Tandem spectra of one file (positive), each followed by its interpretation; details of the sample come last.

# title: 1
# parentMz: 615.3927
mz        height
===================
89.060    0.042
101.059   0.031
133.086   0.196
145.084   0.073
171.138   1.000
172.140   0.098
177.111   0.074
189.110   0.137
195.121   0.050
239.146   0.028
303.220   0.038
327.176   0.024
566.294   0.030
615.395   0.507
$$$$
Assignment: Tentative formulas, best first: C36H55O8+, score 0.19. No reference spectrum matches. Retention 285 s.

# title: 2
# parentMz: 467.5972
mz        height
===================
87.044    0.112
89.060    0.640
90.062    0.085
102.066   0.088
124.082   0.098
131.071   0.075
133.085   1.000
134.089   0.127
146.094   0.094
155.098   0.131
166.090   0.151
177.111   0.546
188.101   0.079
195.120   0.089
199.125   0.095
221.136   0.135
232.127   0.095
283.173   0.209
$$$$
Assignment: Low-mass fragments fit 89.060 C4H9O2+, 87.044 C4H7O2+. Possible markers: 89.060 (polyethylene glycol unit). No confident formula. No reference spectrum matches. Retention 223 s.

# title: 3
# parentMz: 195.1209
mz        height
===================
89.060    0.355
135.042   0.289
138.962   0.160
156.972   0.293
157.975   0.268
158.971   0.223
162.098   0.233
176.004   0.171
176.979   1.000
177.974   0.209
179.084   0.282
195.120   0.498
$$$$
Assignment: Ion formula probably C11H16NO2+. The selected precursor is its M+1 isotope peak. Retention 238 s.

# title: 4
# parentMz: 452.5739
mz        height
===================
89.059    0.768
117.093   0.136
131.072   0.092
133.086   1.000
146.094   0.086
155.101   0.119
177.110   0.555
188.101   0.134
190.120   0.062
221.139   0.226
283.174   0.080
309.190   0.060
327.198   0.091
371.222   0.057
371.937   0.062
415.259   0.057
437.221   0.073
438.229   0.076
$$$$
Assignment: Low-mass fragments fit 117.093 C6H13O2+, 89.059 C4H9O2+. Possible markers: 89.059 (polyethylene glycol unit). No confident formula. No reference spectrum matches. Retention 222 s.

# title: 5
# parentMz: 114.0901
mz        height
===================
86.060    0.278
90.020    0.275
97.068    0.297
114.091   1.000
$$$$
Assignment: Ion formula probably C6H12NO+. This ion alone may not settle the call. Retention 253 s.

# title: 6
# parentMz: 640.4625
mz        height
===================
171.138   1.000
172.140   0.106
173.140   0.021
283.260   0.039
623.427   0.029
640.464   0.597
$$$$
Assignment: Ion formula probably C32H66NO11+. Retention 430 s.
Possible structures for C32H62O11 [M+NH4]+ (probability): CCCCC(CC)C(=O)OCCOCCOCCOCCOCCOCCOCCOCCOC(=O)C(CC)CCCC 31%; CCCCCCCC(=O)OCCOCCOCCOCCOCCOCCOCCOCCOC(=O)CCCCCCC 5%; CCCCCCCC(=O)OCCOCCOCCOCCOCCOCCOCCOCCOC(=O)C(CC)CCCC 4%; none of these 60%
Annotated peaks: 171.138: C10H19O2+; 640.464: precursor

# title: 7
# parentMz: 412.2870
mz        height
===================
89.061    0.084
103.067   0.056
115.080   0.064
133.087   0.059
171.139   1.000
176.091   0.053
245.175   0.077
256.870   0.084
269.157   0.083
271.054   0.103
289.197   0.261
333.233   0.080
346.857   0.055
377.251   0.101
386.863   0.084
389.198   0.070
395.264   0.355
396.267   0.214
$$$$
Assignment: Mass differences fit H2O + NH3 to 377.251. Low-mass fragments fit 89.061 C4H9O2+. No confident formula. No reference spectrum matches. Retention 272 s.

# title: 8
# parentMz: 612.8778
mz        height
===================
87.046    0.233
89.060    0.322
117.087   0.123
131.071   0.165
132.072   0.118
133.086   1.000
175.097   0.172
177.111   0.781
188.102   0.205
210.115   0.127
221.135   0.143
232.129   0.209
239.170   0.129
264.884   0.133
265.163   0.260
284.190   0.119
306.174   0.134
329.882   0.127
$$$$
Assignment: Low-mass fragments fit 89.060 C4H9O2+, 87.046 C4H7O2+. Possible markers: 89.060 (polyethylene glycol unit). No confident formula. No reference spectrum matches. Retention 217 s.

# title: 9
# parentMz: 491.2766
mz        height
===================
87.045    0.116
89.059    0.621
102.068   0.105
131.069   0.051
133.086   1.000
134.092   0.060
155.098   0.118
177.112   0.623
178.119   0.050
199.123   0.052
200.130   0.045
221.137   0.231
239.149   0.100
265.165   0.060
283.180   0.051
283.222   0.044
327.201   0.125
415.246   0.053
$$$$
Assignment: Low-mass fragments fit 89.059 C4H9O2+, 87.045 C4H7O2+. Possible markers: 89.059 (polyethylene glycol unit). Tentative formulas, best first: C24H44O8P+, score 0.24; C26H39N2O7+, score 0.08. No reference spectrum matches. Retention 226 s.

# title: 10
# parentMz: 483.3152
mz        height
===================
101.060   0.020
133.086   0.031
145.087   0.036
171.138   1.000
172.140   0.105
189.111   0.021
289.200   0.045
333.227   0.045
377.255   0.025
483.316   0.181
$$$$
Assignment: Tentative formulas, best first: C23H47O10+, score 0.43. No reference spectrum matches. Retention 276 s.

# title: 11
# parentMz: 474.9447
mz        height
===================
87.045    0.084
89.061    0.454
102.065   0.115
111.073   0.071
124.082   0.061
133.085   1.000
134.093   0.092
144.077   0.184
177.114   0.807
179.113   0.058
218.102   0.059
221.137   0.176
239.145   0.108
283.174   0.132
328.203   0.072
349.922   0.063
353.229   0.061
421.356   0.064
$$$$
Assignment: Low-mass fragments fit 89.061 C4H9O2+, 87.045 C4H7O2+. Possible markers: 89.061 (polyethylene glycol unit). No confident formula. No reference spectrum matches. Retention 224 s.

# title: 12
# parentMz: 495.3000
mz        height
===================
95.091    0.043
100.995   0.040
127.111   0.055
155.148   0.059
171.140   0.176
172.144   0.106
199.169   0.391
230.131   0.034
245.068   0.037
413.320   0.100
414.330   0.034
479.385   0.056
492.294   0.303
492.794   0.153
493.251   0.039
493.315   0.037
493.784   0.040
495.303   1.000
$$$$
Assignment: Low-mass fragments fit 171.140 C10H19O2+. No confident formula. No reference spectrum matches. Retention 430 s.

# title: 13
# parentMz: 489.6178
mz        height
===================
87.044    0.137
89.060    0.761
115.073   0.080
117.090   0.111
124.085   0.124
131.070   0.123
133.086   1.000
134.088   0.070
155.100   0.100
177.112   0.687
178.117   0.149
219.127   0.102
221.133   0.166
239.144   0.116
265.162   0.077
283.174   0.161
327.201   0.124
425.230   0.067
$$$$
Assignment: Low-mass fragments fit 89.060 C4H9O2+, 87.044 C4H7O2+. Possible markers: 89.060 (polyethylene glycol unit). No confident formula. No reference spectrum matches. Retention 226 s.

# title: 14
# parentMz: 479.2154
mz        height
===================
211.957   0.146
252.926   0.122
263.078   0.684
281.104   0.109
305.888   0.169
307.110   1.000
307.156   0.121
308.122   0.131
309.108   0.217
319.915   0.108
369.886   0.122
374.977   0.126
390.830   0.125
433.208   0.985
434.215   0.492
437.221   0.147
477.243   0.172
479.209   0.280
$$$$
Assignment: Mass differences fit CH2O2 to 433.208. Tentative formulas, best first: C25H32N2NaO6+, score 0.09. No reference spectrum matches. Retention 271 s.

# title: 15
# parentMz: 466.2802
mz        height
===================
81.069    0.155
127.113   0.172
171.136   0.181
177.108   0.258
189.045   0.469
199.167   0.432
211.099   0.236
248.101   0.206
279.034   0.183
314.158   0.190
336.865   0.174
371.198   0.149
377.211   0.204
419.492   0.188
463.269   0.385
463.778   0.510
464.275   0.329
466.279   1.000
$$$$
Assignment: Ion formula probably C20H45NNaO7S+. This ion alone may not settle the call. Retention 421 s.

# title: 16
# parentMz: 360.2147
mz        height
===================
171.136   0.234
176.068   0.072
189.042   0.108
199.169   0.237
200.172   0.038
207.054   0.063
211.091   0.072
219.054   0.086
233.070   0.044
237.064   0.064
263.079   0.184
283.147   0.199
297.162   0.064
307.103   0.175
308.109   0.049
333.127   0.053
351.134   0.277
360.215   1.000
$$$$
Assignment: No confident formula. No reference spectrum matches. Retention 441 s.

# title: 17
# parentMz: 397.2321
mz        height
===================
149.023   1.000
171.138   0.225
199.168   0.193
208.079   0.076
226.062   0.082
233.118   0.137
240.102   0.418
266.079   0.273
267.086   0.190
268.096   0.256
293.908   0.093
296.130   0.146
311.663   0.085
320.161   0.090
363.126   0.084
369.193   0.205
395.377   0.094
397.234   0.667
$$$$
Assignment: No confident formula. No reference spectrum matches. Retention 423 s.

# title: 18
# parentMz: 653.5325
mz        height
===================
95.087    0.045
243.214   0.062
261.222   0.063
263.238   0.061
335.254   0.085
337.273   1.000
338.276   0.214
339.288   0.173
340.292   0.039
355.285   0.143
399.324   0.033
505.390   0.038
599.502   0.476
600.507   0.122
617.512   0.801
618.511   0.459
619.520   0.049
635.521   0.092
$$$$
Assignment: C39H73O7+; most likely C39H72O7 as [M+H]+. No structure assigned. Retention 498 s.
Annotated peaks: 95.087: C7H11+; 261.222: C18H29O+; 263.238: C18H31O+; 337.273: C21H37O3+; 339.288: C21H39O3+; 355.285: C21H39O4+; 599.502: C39H67O4+ loss of 3 H2O; 617.512: C39H69O5+ loss of 2 H2O; 635.521: C39H71O6+ loss of H2O

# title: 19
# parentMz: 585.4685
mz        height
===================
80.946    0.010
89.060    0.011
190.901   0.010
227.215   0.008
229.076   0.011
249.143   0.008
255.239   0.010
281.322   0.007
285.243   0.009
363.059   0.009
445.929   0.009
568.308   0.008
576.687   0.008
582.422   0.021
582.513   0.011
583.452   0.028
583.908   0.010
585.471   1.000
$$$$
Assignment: Low-mass fragments fit 89.060 C4H9O2+. Possible markers: 89.060 (polyethylene glycol unit). No confident formula. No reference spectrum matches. Retention 539 s.

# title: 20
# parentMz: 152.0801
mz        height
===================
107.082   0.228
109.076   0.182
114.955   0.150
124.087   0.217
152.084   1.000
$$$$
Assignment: Ion formula probably C7H10N3O+. This scan alone may not settle the call. Retention 590 s.
Annotated peaks: 109.076: C6H9N2+ loss of HNCO; 124.087: C6H10N3+ loss of CO; 152.084: precursor

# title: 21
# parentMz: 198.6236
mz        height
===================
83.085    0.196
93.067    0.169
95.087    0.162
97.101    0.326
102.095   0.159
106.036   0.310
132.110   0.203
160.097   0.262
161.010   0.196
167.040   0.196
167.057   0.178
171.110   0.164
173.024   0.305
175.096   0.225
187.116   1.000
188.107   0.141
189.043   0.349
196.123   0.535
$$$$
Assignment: No confident formula. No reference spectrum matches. Retention 365 s.

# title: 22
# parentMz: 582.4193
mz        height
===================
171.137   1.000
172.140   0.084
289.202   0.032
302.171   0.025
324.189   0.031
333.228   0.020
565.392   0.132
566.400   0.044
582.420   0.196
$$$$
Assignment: Mass differences fit NH3 to 565.392. Tentative formulas, best first: C29H61NO8P+, score 0.11. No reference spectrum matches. Retention 412 s.

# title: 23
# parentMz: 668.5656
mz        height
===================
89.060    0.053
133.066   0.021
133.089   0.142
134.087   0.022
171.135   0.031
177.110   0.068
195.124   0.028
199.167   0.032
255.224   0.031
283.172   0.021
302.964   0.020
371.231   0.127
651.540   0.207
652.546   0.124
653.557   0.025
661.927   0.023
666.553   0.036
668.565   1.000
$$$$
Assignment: Mass differences fit NH3 to 651.540. Low-mass fragments fit 89.060 C4H9O2+. Possible markers: 89.060 (polyethylene glycol unit). No confident formula. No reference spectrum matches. Retention 536 s.

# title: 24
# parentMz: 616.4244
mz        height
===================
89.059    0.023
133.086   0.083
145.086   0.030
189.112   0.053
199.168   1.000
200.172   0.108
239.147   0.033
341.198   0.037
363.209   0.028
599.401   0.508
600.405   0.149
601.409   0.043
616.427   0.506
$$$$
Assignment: Mass differences fit NH3 to 599.401. Tentative formulas, best first: C36H58NO7+, score 0.46. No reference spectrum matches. Retention 321 s.

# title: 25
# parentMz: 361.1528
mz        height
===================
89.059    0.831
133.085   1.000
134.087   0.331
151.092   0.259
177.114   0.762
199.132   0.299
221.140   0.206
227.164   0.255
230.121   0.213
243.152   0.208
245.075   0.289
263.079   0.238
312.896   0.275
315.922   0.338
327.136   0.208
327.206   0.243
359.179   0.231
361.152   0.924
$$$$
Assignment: Low-mass fragments fit 89.059 C4H9O2+. Possible markers: 89.059 (polyethylene glycol unit). No confident formula. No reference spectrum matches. Retention 188 s.

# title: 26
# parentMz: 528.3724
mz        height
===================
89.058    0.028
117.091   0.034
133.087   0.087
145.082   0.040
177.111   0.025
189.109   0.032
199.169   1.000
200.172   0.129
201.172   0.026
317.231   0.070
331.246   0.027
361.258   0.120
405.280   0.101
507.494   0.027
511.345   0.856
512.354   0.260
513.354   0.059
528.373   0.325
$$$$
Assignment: C25H54NO10+; most likely C25H50O10 as [M+NH4]+. No structure assigned. Retention 315 s.
Annotated peaks: 133.087: C6H13O3+; 199.169: C12H23O2+; 511.345: C25H51O10+ loss of NH3; 528.373: precursor

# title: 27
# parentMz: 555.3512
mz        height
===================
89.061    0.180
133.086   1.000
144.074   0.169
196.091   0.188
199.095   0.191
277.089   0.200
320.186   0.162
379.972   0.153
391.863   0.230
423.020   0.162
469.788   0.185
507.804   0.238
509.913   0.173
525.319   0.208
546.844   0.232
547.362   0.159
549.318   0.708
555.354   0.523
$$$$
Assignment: Low-mass fragments fit 89.061 C4H9O2+. Possible markers: 89.061 (polyethylene glycol unit). No confident formula. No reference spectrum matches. Retention 212 s.

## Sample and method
Organism or sample type: Homo sapiens
Acquired on: maXis
Sample: method: C18 reverse phase, ESI positive, maXis; extract: ethanol-water 1:1; clinical group: healthy; material: facial skin swab
Dataset: Shiseido skin samples
Tags: skin, beauty products
Accession: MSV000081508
